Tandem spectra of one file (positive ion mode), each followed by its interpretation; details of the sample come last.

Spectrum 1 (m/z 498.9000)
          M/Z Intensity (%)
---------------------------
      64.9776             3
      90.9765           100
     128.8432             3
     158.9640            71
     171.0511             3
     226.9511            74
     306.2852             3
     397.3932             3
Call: Reads as salt cluster ion (C7H3O10F6Na6+). Confidence 0.96. Retention time: 11.0 min.

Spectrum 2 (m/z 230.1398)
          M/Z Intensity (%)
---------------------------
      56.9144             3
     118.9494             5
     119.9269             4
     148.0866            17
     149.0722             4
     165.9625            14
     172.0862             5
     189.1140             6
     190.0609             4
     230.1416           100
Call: Formula: undetermined. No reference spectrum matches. Retention time: 11.2 min.

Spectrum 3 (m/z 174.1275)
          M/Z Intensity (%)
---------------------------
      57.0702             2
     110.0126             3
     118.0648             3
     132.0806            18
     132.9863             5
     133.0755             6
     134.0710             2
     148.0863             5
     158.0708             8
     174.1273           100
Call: [M+H]+ of C12H15N; best candidate, uncertain: 2,2,4-Trimethyl-1,2-dihydroquinoline, CC1=CC(C)(C)Nc2ccccc21. Retention time: 11.1 min.

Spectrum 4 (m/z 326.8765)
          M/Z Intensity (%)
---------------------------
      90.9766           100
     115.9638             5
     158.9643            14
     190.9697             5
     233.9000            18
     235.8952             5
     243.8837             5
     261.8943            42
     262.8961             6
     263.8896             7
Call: Reads as inorganic or metal-containing ion. Confidence 0.80. Retention time: 11.1 min.

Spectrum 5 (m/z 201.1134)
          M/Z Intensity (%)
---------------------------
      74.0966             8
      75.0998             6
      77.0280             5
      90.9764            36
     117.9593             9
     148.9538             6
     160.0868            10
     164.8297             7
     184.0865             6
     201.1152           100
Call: Losses from the precursor: NH3 to 184.0865. Formula: undetermined. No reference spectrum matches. Retention time: 11.3 min.

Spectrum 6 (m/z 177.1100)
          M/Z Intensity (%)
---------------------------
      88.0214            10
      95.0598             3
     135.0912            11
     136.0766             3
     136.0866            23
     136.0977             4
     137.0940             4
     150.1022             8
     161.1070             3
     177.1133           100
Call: Formula: undetermined. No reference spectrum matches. Retention time: 11.4 min.

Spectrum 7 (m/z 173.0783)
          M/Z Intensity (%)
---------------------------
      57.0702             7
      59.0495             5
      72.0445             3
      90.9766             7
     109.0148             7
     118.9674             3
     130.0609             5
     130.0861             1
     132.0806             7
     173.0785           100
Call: Best ion formula, uncertain: C6H14NaO4+. Retention time: 11.5 min.

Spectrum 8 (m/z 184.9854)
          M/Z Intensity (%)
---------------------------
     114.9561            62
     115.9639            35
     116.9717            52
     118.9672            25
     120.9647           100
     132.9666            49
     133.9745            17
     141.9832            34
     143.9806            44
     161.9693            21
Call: Reads as inorganic or metal-containing ion. Confidence 0.80. Retention time: 11.5 min.

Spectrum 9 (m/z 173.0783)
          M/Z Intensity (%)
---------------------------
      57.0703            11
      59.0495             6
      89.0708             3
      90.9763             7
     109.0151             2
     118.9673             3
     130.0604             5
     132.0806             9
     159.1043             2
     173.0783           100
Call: Best ion formula, uncertain: C6H14NaO4+. Retention time: 11.0 min.

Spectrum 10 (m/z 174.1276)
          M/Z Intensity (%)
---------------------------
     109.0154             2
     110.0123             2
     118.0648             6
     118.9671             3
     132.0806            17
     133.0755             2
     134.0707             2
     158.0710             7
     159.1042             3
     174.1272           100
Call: [M+H]+ of C12H15N; best candidate, uncertain: 2,2,4-Trimethyl-1,2-dihydroquinoline, CC1=CC(C)(C)Nc2ccccc21. Confidence 0.60. Retention time: 11.6 min.
Candidates for C12H15N [M+H]+, with the chance of each: 2,2,4-Trimethyl-1,2-dihydroquinoline, CC1=CC(C)(C)Nc2ccccc21: 0.60 | none of these: 0.40
Assigned peaks: 118.0648 C8H8N+ (C4H8 lost) | 132.0806 C9H10N+ (C3H6 lost) | 159.1042 C11H13N+• | 174.1272 C12H16N+ (precursor)

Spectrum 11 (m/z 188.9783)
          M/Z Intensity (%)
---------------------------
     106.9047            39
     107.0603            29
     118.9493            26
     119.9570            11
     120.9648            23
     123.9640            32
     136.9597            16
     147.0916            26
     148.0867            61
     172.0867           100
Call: Formula: undetermined. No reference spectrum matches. Retention time: 11.2 min.

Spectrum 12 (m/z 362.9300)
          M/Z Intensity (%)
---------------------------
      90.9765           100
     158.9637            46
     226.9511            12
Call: Reads as salt cluster ion (C2H9O10SNa6+). Confidence 0.97. Retention time: 11.4 min.

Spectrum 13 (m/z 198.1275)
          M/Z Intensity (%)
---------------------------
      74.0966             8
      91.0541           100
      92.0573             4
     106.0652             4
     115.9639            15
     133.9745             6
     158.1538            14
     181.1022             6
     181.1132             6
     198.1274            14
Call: Ion formula C14H16N+; adduct and structure open. Likely class: Benzene and substituted derivatives. A better scan would help confirm this. Confidence 0.95. Retention time: 11.3 min.
Assigned peaks: 91.0541 C7H7+ | 198.1274 C14H16N+ (precursor)

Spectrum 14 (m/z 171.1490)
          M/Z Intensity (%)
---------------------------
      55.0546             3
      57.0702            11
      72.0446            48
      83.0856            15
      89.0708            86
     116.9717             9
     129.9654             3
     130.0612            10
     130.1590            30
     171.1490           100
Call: [M+H]+ of C9H18N2O; best candidate, uncertain: 3-Cyclohexyl-1,1-dimethylurea, CN(C)C(=O)NC1CCCCC1. Confidence 0.54. Retention time: 11.5 min.
Candidates for C9H18N2O [M+H]+, with the chance of each: 3-Cyclohexyl-1,1-dimethylurea, CN(C)C(=O)NC1CCCCC1: 0.54 | none of these: 0.46
Assigned peaks: 57.0702 C4H9+ | 72.0446 C3H6NO+ (C6H13N lost) | 83.0856 C6H11+ (C3H8N2O lost) | 89.0708 C3H9N2O+ (C6H10 lost) | 171.1490 C9H19N2O+ (precursor)

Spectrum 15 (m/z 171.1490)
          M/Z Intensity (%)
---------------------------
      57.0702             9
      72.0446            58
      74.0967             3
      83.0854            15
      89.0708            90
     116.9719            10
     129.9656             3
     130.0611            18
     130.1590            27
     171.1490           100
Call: [M+H]+ of C9H18N2O; best candidate, uncertain: 3-Cyclohexyl-1,1-dimethylurea, CN(C)C(=O)NC1CCCCC1. Confidence 0.54. Retention time: 11.0 min.
Candidates for C9H18N2O [M+H]+, with the chance of each: 3-Cyclohexyl-1,1-dimethylurea, CN(C)C(=O)NC1CCCCC1: 0.54 | none of these: 0.46
Assigned peaks: 57.0702 C4H9+ | 72.0446 C3H6NO+ (C6H13N lost) | 83.0854 C6H11+ (C3H8N2O lost) | 89.0708 C3H9N2O+ (C6H10 lost) | 171.1490 C9H19N2O+ (precursor)

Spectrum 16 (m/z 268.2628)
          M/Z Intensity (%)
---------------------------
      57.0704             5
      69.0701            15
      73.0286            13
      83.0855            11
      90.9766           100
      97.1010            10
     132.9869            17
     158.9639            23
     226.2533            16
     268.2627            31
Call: Best ion formula, uncertain: C17H34NO+. This spectrum alone may not be enough to confirm it. Much of the strong signal is not assigned to this ion. Retention time: 11.4 min.

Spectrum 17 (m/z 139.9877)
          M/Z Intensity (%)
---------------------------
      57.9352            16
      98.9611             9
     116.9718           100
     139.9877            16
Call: Reads as nickel adduct ion (NiC4H6N2+). Confidence 0.60. Retention time: 11.5 min.

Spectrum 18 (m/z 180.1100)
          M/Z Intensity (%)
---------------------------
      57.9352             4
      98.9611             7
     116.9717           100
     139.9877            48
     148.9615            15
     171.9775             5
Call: Reads as inorganic or metal-containing ion. A better scan would help confirm this. Confidence 0.78. Retention time: 11.4 min.

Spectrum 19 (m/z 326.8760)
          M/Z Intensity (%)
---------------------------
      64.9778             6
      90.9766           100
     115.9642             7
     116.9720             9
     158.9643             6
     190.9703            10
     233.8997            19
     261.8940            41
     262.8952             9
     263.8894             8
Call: Reads as inorganic or metal-containing ion. Confidence 0.80. Retention time: 11.6 min.

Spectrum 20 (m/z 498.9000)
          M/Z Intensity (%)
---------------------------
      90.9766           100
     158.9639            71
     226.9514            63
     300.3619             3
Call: Reads as salt cluster ion (C7H3O10F6Na6+). Confidence 0.96. Retention time: 11.5 min.

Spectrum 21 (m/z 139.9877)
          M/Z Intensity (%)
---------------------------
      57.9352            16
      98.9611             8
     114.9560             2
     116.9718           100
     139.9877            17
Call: Reads as nickel adduct ion (NiC4H6N2+). Confidence 0.60. Retention time: 11.0 min.

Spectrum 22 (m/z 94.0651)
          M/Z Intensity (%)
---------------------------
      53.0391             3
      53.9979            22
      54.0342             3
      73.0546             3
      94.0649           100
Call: Ion C6H8N+, likely [M+H]+ of C6H7N; structure open. Retention time: 11.7 min.

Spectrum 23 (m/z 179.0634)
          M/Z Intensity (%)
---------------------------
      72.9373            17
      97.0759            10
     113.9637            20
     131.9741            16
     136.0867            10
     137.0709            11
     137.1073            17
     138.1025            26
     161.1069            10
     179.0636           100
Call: Formula: undetermined. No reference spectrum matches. Retention time: 11.5 min.

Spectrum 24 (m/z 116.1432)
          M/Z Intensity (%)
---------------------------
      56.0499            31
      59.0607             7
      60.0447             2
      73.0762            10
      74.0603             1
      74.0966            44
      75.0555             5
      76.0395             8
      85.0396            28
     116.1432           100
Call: Ion C7H18N+, likely [M+H]+ of C7H17N; structure open. Retention time: 11.3 min.

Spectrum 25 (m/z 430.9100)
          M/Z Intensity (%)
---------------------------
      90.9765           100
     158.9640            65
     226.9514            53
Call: Reads as inorganic or metal-containing ion. Confidence 0.80. Retention time: 11.2 min.

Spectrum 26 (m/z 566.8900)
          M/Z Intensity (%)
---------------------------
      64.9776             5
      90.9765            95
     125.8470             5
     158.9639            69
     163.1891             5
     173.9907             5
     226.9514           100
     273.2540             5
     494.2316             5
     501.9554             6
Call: Reads as inorganic or metal-containing ion. Confidence 0.80. Retention time: 11.5 min.

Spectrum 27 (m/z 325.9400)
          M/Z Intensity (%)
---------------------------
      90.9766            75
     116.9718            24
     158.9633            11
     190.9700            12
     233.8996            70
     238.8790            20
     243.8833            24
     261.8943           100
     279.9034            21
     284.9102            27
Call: Reads as inorganic or metal-containing ion. Confidence 0.80. Retention time: 11.3 min.

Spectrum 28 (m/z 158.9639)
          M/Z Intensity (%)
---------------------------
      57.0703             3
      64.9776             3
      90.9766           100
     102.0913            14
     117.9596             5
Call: Reads as inorganic or metal-containing ion. Confidence 0.80. Retention time: 11.4 min.

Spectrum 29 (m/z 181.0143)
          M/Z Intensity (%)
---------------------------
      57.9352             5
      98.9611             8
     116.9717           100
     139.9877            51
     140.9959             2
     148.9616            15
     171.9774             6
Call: Reads as inorganic or metal-containing ion. Confidence 0.80. Retention time: 11.2 min.

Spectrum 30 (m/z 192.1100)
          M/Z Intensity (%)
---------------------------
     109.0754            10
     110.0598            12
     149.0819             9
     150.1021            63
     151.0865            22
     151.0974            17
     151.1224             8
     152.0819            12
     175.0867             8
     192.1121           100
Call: Candidate ion formulas, none certain: C8H15N3NaO+ (score 0.16, explains 48%). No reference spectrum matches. Retention time: 11.1 min.

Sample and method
Source given for the study: food fermentation metagenome
Mass spectrometer: Q Exactive
Preparation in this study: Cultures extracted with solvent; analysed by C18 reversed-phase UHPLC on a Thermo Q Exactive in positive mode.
Method: C18 RP-UHPLC positive, Q Exactive
Data set: cheese cultures - Jan 2018
